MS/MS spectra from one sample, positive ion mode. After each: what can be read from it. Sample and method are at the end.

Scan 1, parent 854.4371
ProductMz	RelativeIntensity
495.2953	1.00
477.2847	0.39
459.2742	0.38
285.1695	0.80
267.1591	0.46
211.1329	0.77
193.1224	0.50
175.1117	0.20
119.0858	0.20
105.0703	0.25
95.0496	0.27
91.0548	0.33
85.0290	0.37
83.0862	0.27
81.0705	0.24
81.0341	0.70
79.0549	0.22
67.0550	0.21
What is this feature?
Tentative composition C39H68NO19+. Estimated probability 0.63. CE 27.5.
Fragment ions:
- 67.0550 C5H7+
- 79.0549 C6H7+
- 81.0341 C5H5O+
- 81.0705 C6H9+
- 83.0862 C6H11+
- 85.0290 C4H5O2+
- 91.0548 C7H7+
- 95.0496 C6H7O+
- 105.0703 C8H9+
- 119.0858 C9H11+
- 175.1117 C12H15O+
- 193.1224 C12H17O2+
- 211.1329 C12H19O3+
- 267.1591 C15H23O4+
- 285.1695 C15H25O5+
- 459.2742 C27H39O6+
- 477.2847 C27H41O7+
- 495.2953 C27H43O8+

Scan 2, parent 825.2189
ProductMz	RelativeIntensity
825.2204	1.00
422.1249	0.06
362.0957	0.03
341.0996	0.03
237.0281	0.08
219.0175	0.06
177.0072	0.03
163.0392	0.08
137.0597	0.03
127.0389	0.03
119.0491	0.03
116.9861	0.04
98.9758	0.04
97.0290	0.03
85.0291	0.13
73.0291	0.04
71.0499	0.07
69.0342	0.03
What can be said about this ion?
Fragments with one fitting formula: 127.0389 C6H7O3+, 97.0290 C5H5O2+, 85.0291 C4H5O2+. CE 27.5.

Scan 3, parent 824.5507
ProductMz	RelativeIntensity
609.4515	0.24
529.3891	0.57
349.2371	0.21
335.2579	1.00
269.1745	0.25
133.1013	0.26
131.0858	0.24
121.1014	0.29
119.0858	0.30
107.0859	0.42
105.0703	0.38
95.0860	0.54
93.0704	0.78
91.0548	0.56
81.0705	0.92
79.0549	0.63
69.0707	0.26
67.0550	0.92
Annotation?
Fragments with one fitting formula: 133.1013 C10H13+, 131.0858 C10H11+, 121.1014 C9H13+, 119.0858 C9H11+, 107.0859 C8H11+, 105.0703 C8H9+, 95.0860 C7H11+, 93.0704 C7H9+, 91.0548 C7H7+, 81.0705 C6H9+, 79.0549 C6H7+. Possible markers: 91.0548 (benzyl or tropylium). CE 27.5.

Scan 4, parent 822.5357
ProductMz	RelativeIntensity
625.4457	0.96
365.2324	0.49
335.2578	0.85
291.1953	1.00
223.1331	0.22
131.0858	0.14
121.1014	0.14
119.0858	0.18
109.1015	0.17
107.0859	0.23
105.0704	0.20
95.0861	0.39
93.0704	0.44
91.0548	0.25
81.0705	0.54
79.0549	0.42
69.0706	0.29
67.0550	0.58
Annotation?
C45H76NO12+; most likely C45H72O12 as [M+NH4]+. No structure assigned. Estimated probability 0.74. CE 27.5.
Fragment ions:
- 67.0550 C5H7+
- 69.0706 C5H9+
- 79.0549 C6H7+
- 81.0705 C6H9+
- 91.0548 C7H7+
- 93.0704 C7H9+
- 95.0861 C7H11+
- 105.0704 C8H9+
- 107.0859 C8H11+
- 109.1015 C8H13+
- 119.0858 C9H11+
- 121.1014 C9H13+
- 131.0858 C10H11+
- 223.1331 C13H19O3+
- 291.1953 C18H27O3+
- 335.2578 C21H35O3+
- 365.2324 C21H33O5+
- 625.4457 C39H61O6+ loss of C6H15NO6

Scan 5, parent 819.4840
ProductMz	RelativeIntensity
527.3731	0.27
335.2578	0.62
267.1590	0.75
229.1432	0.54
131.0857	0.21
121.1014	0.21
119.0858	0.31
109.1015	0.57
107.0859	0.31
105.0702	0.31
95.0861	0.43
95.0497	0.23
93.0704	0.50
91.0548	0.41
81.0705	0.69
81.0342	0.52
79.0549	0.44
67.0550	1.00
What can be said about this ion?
Fragments with one fitting formula: 131.0857 C10H11+, 121.1014 C9H13+, 119.0858 C9H11+, 109.1015 C8H13+, 107.0859 C8H11+, 105.0702 C8H9+, 95.0861 C7H11+, 95.0497 C6H7O+, 93.0704 C7H9+, 91.0548 C7H7+, 81.0705 C6H9+, 81.0342 C5H5O+, 79.0549 C6H7+. Possible markers: 91.0548 (benzyl or tropylium). CE 27.5.

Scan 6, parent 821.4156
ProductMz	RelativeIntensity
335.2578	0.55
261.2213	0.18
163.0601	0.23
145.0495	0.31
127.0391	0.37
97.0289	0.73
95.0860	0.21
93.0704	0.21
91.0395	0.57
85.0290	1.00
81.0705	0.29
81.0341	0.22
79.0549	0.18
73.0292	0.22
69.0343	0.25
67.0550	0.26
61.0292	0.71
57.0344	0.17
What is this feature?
Tentative composition C39H65O18+. Estimated probability 0.56. CE 27.5.
Fragment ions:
- 57.0344 C3H5O+
- 61.0292 C2H5O2+
- 67.0550 C5H7+
- 69.0343 C4H5O+
- 73.0292 C3H5O2+
- 79.0549 C6H7+
- 81.0341 C5H5O+
- 81.0705 C6H9+
- 85.0290 C4H5O2+
- 91.0395 C3H7O3+
- 93.0704 C7H9+
- 95.0860 C7H11+
- 97.0289 C5H5O2+
- 127.0391 C6H7O3+
- 145.0495 C6H9O4+
- 163.0601 C6H11O5+
- 261.2213 C18H29O+
- 335.2578 C21H35O3+

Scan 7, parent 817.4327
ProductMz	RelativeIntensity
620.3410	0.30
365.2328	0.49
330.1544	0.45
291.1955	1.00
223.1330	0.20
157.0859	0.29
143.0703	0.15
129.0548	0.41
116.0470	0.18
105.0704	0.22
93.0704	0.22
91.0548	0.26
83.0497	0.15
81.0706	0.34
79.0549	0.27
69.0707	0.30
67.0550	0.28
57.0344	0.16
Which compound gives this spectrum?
Tentative composition C42H66NaO14+. Estimated probability 0.56. CE 27.5.
Fragment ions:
- 57.0344 C3H5O+
- 67.0550 C5H7+
- 69.0707 C5H9+
- 79.0549 C6H7+
- 81.0706 C6H9+
- 83.0497 C5H7O+
- 91.0548 C7H7+
- 93.0704 C7H9+
- 105.0704 C8H9+
- 129.0548 C6H9O3+
- 143.0703 C7H11O3+
- 157.0859 C8H13O3+
- 223.1330 C13H19O3+
- 291.1955 C18H27O3+
- 365.2328 C21H33O5+
- 620.3410 C30H52O13+•
Ranked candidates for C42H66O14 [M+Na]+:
- 30% CC1OC(OC2CCC3(C)C(CCC4(C)C3CC=C3C5CC(C)(C)CCC5(C(=O)OC5OC(CO)C(O)C(O)C5O)CCC34C(=O)O)C2(C)C)C(O)C(O)C1O
- 70% other

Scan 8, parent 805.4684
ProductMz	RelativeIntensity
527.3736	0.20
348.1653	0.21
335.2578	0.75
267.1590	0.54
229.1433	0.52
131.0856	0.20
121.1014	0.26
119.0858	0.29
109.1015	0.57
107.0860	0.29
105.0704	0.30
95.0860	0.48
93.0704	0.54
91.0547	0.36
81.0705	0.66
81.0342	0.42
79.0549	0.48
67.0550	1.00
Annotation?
Fragments with one fitting formula: 131.0856 C10H11+, 121.1014 C9H13+, 119.0858 C9H11+, 109.1015 C8H13+, 107.0860 C8H11+, 105.0704 C8H9+, 95.0860 C7H11+, 93.0704 C7H9+, 91.0547 C7H7+, 81.0705 C6H9+, 81.0342 C5H5O+. Possible markers: 91.0547 (benzyl or tropylium). CE 27.5.

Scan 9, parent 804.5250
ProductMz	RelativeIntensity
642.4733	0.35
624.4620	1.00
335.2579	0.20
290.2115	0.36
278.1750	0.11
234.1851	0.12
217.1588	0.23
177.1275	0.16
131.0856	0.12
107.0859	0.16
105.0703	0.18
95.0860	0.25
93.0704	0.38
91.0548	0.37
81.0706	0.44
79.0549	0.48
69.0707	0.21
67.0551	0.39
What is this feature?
Precursor loses C6H10O5 to 642.4733, C6H12O6 to 624.4620. Fragments with one fitting formula: 131.0856 C10H11+, 107.0859 C8H11+, 105.0703 C8H9+, 95.0860 C7H11+, 93.0704 C7H9+, 91.0548 C7H7+, 81.0706 C6H9+, 79.0549 C6H7+. Possible markers: 91.0548 (benzyl or tropylium). CE 27.5.

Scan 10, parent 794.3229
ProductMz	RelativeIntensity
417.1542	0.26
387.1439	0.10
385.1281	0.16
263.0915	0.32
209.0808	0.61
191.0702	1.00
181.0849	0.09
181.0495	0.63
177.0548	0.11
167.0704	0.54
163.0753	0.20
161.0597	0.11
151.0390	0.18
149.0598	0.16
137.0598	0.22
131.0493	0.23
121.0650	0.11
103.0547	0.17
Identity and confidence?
[M+NH4]+ of C38H48O17; a weak lead is COc1cc(C(O)C(CO)Oc2c(OC)cc(C3OC(c4cc(OC)c(O)c(OC)c4)C4COCC34)cc2OC)ccc1OC1OC(CO)C(O)C(O)C1O or something close to it. Class: Lignan glycosides. Estimated probability 0.51. CE 27.5.
Fragment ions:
- 103.0547 C8H7+
- 121.0650 C8H9O+
- 131.0493 C9H7O+
- 137.0598 C8H9O2+
- 149.0598 C9H9O2+
- 151.0390 C8H7O3+
- 161.0597 C10H9O2+
- 163.0753 C10H11O2+
- 167.0704 C9H11O3+
- 177.0548 C10H9O3+
- 181.0495 C9H9O4+
- 191.0702 C11H11O3+
- 209.0808 C11H13O4+
- 263.0915 C14H15O5+
- 385.1281 C21H21O7+
- 387.1439 C21H23O7+
- 417.1542 C22H25O8+

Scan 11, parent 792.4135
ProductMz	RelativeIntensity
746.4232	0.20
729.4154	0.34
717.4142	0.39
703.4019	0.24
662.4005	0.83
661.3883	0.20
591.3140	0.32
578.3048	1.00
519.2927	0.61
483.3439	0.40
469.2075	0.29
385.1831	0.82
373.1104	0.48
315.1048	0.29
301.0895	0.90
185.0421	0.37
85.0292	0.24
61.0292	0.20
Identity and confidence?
No confident match or formula. CE 27.5.

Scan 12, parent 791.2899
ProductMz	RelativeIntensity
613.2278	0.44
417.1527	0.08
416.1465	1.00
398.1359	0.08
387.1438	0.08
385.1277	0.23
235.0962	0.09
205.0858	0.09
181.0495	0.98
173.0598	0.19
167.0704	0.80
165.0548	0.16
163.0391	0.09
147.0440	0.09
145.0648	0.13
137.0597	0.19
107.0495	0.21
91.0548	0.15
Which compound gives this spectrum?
Tentative composition C42H47O15+. Estimated probability 0.74. CE 27.5.
Fragment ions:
- 91.0548 C7H7+
- 107.0495 C7H7O+
- 137.0597 C8H9O2+
- 145.0648 C10H9O+
- 147.0440 C9H7O2+
- 163.0391 C9H7O3+
- 165.0548 C9H9O3+
- 167.0704 C9H11O3+
- 173.0598 C11H9O2+
- 181.0495 C9H9O4+
- 205.0858 C12H13O3+
- 235.0962 C13H15O4+
- 385.1277 C21H21O7+
- 387.1438 C21H23O7+
- 416.1465 C22H24O8+•
- 613.2278 C32H37O12+ loss of C10H10O3

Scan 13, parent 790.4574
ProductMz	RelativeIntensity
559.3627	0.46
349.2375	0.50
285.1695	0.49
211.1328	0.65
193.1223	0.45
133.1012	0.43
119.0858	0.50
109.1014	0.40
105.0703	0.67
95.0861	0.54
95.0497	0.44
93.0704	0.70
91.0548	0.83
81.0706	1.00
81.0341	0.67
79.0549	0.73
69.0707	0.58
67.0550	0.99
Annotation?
Fragments with one fitting formula: 133.1012 C10H13+, 119.0858 C9H11+, 109.1014 C8H13+, 105.0703 C8H9+, 95.0861 C7H11+, 95.0497 C6H7O+, 93.0704 C7H9+, 91.0548 C7H7+, 81.0706 C6H9+, 81.0341 C5H5O+. Possible markers: 91.0548 (benzyl or tropylium). CE 27.5.

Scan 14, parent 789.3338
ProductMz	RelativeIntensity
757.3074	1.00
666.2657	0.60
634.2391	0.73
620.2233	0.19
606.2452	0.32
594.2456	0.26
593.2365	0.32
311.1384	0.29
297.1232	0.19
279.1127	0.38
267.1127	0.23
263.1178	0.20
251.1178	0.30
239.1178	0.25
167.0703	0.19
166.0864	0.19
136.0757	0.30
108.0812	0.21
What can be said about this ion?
C41H49N4O12+; most likely C41H48N4O12 as [M+H]+. No structure assigned. Estimated probability 0.77. CE 27.5.
Fragment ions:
- 108.0812 C7H10N+
- 136.0757 C8H10NO+
- 166.0864 C9H12NO2+
- 167.0703 C9H11O3+
- 239.1178 C15H15N2O+
- 251.1178 C16H15N2O+
- 263.1178 C17H15N2O+
- 267.1127 C16H15N2O2+
- 279.1127 C17H15N2O2+
- 297.1232 C17H17N2O3+
- 311.1384 C18H19N2O3+
- 593.2365 C28H37N2O12+ loss of C13H12N2
- 594.2456 C31H36N3O9+ loss of C10H13NO3
- 606.2452 C32H36N3O9+ loss of C9H13NO3
- 620.2233 C32H34N3O10+ loss of C9H15NO2
- 634.2391 C33H36N3O10+ loss of C8H13NO2
- 666.2657 C34H40N3O11+ loss of C7H9NO
- 757.3074 C40H45N4O11+ loss of CH4O

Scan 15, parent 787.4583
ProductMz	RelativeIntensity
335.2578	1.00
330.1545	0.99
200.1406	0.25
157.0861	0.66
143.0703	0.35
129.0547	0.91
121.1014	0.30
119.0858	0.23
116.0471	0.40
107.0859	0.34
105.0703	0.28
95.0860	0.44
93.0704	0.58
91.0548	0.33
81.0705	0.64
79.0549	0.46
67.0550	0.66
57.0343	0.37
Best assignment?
Fragments with one fitting formula: 157.0861 C8H13O3+, 143.0703 C7H11O3+, 129.0547 C6H9O3+, 121.1014 C9H13+, 119.0858 C9H11+, 107.0859 C8H11+, 105.0703 C8H9+, 95.0860 C7H11+, 93.0704 C7H9+, 91.0548 C7H7+, 81.0705 C6H9+, 79.0549 C6H7+. Possible markers: 91.0548 (benzyl or tropylium). CE 27.5.

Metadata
Species named by the depositors: Michelia maudiae
MS platform: Q Exactive
Title: Reference metabolome of Michelia maudiae, several tissues, redundant spectra removed
